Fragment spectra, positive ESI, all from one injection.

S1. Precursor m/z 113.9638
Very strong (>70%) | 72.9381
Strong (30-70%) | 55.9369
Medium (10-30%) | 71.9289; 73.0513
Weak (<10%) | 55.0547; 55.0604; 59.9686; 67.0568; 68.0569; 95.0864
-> Reads as inorganic or metal-containing ion. Retention time: 563 s.

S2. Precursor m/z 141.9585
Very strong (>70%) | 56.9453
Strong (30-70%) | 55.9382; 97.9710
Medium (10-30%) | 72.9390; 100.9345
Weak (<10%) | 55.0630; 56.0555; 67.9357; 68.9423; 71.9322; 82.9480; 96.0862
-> Reads as inorganic or metal-containing ion. Retention time: 563 s.

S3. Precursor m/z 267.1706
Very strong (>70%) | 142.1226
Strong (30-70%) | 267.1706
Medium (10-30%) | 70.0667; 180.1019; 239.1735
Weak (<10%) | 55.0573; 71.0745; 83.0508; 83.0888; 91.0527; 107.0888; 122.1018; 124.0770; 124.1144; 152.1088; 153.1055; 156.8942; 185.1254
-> Likely formula C14H22N2O3 ([M+H]+, ion C14H23N2O3+). This scan alone may not settle the call. Retention time: 564 s.
Structure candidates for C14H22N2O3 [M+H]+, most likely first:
  CC(C)C1C(=O)N2CCCC2C(=O)N1C1CCOC1, p=0.36
  none of these, p=0.64

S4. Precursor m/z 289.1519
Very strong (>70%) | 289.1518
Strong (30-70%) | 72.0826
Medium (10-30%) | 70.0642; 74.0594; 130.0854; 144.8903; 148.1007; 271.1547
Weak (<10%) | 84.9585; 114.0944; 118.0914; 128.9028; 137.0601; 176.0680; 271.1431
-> Precursor loses H2O to 271.1431. Likely formula C14H22N2O3 ([M+Na]+, ion C14H22N2NaO3+). This ion alone may not settle the call. Retention time: 564 s.

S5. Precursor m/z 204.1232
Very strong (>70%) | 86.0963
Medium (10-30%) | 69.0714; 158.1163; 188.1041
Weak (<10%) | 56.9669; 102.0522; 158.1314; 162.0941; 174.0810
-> Tentative composition C9H18NO4+. This spectrum alone may not be enough to confirm it. Retention time: 565 s.

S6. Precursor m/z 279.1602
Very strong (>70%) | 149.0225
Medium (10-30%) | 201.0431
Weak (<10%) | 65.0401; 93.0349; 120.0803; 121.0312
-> Candidate ion formulas, none certain: C16H23O4+, score 0.20. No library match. Retention time: 566 s.

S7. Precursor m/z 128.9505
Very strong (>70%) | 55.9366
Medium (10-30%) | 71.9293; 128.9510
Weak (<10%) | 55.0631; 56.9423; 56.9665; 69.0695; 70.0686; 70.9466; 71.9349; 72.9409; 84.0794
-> Reads as inorganic or metal-containing ion. Retention time: 566 s.

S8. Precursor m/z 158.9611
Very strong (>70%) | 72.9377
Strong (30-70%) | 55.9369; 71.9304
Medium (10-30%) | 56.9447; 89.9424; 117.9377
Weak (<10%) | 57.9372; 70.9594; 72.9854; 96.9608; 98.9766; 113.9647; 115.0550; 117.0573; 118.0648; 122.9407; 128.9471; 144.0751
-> Reads as inorganic or metal-containing ion. Retention time: 568 s.

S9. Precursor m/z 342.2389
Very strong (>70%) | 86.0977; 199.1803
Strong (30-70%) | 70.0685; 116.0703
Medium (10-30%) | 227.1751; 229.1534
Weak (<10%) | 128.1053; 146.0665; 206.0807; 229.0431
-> [M+H]+ of C17H31N3O4; a weak lead is Ile-Ile-Pro, CCC(C)C(N)C(=O)NC(C(=O)N1CCCC1C(=O)O)C(C)CC or something close to it. Likely class: Carboxylic acids and derivatives. Retention time: 570 s.
Structure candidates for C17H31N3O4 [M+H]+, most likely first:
  Ile-Ile-Pro, CCC(C)C(N)C(=O)NC(C(=O)N1CCCC1C(=O)O)C(C)CC, p=0.13
  Ile-Leu-Pro, CCC(C)C(N)C(=O)NC(CC(C)C)C(=O)N1CCCC1C(=O)O, p=0.08
  Leu-Ile-Pro, CCC(C)C(NC(=O)C(N)CC(C)C)C(=O)N1CCCC1C(=O)O, p=0.05
  Leu-Leu-Pro, CC(C)CC(N)C(=O)NC(CC(C)C)C(=O)N1CCCC1C(=O)O, p=0.05
  none of these, p=0.69

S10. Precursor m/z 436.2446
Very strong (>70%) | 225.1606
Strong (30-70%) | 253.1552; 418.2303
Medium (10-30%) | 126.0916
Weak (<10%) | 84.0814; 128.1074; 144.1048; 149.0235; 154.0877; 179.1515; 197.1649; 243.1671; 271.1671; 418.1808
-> Likely formula C22H33N3O6 ([M+H]+, ion C22H34N3O6+). Retention time: 570 s.

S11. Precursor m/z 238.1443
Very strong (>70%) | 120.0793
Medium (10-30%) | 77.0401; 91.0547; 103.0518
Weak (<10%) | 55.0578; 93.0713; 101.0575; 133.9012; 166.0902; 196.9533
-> Fragments with one fitting formula: 91.0547 C7H7+. Candidate ion formulas, none certain: C13H20NO3+, score 0.22. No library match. Retention time: 571 s.

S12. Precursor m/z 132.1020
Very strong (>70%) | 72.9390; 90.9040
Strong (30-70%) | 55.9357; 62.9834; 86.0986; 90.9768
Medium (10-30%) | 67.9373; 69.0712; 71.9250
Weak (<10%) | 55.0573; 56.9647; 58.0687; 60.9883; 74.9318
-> Ion formula C6H14NO2+; adduct and structure open. Much of the strong signal is not assigned to this ion. Retention time: 572 s.

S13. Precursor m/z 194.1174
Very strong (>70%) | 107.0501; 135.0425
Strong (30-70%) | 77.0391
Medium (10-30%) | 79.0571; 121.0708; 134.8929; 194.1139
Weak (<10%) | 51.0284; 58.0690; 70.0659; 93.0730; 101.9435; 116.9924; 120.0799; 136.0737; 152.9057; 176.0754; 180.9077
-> Tentative composition C11H16NO2+. This spectrum alone may not be enough to confirm it. Much of the strong signal is not assigned to this ion. Retention time: 572 s.

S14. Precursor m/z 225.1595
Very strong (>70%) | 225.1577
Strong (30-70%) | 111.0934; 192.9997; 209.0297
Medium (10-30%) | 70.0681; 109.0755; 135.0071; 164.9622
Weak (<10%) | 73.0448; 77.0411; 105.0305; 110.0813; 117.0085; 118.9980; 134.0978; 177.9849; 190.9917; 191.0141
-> Precursor loses C3H9NO2 to 134.0978. Fragments with one fitting formula: 134.0978 C9H12N+. No confident formula. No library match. Retention time: 572 s.

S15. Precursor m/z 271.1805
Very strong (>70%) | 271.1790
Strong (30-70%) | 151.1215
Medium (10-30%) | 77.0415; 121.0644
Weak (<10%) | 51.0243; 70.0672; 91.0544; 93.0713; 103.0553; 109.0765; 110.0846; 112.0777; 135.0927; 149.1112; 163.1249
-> Fragments with one fitting formula: 103.0553 C8H7+, 91.0544 C7H7+. Commonly read as 91.0544 (benzyl or tropylium), though other structures fit. No confident formula. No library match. Retention time: 572 s.

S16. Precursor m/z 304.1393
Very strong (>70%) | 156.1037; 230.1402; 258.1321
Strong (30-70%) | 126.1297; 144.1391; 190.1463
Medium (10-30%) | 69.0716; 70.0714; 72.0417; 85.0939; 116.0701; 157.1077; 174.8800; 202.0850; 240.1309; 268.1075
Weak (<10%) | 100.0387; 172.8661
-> Precursor loses C2H2O3 to 230.1402. Fragments with one fitting formula: 144.1391 C8H18NO+, 116.0701 C5H10NO2+. No confident formula. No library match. Retention time: 573 s.

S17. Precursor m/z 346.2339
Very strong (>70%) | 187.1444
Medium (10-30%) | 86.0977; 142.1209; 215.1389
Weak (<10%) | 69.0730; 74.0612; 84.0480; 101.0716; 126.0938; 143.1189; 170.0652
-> Peaks explained: 215.1389 C10H19N2O3+, 187.1444 C9H19N2O2+, 143.1189 C7H15N2O+, 101.0716 C4H9N2O+, 86.0977 C5H12N+, 74.0612 C3H8NO+. [M+H]+ of C16H31N3O5; a weak lead is Thr-Ile-Leu, CCC(C)C(NC(=O)C(N)C(C)O)C(=O)NC(CC(C)C)C(=O)O or something close to it. Likely class: Polypeptides. Retention time: 574 s.
Structure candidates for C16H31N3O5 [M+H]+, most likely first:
  Thr-Ile-Leu, CCC(C)C(NC(=O)C(N)C(C)O)C(=O)NC(CC(C)C)C(=O)O, p=0.04
  Thr-Ile-Ile, CCC(C)C(NC(=O)C(NC(=O)C(N)C(C)O)C(C)CC)C(=O)O, p=0.04
  Thr-Leu-Leu, CC(C)CC(NC(=O)C(CC(C)C)NC(=O)C(N)C(C)O)C(=O)O, p=0.04
  Thr-Leu-Ile, CCC(C)C(NC(=O)C(CC(C)C)NC(=O)C(N)C(C)O)C(=O)O, p=0.04
  none of these, p=0.84

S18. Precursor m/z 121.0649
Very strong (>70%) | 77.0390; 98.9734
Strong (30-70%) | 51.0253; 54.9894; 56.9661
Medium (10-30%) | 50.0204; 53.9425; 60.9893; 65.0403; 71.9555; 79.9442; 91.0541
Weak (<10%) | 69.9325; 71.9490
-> Precursor loses CH2O to 91.0541. Ion formula C8H9O+; adduct and structure open. Much of the strong signal is not assigned to this ion. Retention time: 577 s.

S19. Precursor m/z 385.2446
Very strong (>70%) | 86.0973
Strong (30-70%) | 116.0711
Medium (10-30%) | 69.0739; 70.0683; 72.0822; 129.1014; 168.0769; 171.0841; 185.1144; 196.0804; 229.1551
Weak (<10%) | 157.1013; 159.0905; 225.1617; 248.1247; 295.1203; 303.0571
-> Likely formula C18H32N4O5 ([M+H]+, ion C18H33N4O5+). Retention time: 579 s.
Structure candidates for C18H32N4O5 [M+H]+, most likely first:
  CCC(C)C(NC(=O)C(NC(=O)CN)C(C)C)C(=O)N1CCCC1C(=O)O (in silico), p=0.04
  CC(C)CC(N)C(=O)NCC(=O)NC(C(=O)N1CCCC1C(=O)O)C(C)C (in silico), p=0.03
  CC(C)CC(NC(=O)C(NC(=O)CN)C(C)C)C(=O)N1CCCC1C(=O)O (in silico), p=0.03
  none of these, p=0.90

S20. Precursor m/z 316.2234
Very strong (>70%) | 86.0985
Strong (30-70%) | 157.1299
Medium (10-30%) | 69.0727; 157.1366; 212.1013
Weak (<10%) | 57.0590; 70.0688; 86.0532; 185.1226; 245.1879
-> Ion formula C15H30N3O4+; adduct and structure open. This scan alone may not settle the call. Much of the strong signal is not assigned to this ion. Retention time: 580 s.

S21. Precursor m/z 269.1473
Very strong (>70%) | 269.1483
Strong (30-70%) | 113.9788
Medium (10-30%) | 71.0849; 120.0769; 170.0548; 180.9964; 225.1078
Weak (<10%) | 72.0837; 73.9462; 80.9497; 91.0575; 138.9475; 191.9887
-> Tentative composition C13H21N2O4+. This scan alone may not settle the call. Retention time: 581 s.

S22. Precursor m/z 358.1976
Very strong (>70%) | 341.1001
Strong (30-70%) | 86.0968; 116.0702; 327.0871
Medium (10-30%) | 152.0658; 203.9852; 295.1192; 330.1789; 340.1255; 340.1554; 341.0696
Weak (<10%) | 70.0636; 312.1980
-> Ion formula C16H28N3O6+; adduct and structure open. This scan alone may not settle the call. Retention time: 582 s.

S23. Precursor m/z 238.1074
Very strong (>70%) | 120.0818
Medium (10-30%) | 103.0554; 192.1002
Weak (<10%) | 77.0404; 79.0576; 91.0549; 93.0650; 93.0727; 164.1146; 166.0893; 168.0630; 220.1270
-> Tentative composition C12H16NO4+. This spectrum alone may not be enough to confirm it. Retention time: 585 s.

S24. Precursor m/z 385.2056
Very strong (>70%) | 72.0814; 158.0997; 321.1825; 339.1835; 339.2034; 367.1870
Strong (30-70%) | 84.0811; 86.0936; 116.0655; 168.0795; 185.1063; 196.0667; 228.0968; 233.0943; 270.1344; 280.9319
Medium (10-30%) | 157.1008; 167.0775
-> Fragments with one fitting formula: 157.1008 C12H13+, 84.0811 C5H10N+, 72.0814 C4H10N+. Commonly read as 84.0811 (lysine or pipecolate immonium), though other structures fit. No confident formula. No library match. Retention time: 585 s.

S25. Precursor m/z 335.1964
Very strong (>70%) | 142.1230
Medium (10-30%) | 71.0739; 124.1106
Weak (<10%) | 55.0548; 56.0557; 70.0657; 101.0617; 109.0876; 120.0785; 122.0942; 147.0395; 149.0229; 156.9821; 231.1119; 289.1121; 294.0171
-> Likely formula C18H26N2O4 ([M+H]+, ion C18H27N2O4+). Retention time: 586 s.

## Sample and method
Source given for the study: vinegar
MS platform: Agilent 5977B,  TripleTOF5600
Material: commercial vinegar
Data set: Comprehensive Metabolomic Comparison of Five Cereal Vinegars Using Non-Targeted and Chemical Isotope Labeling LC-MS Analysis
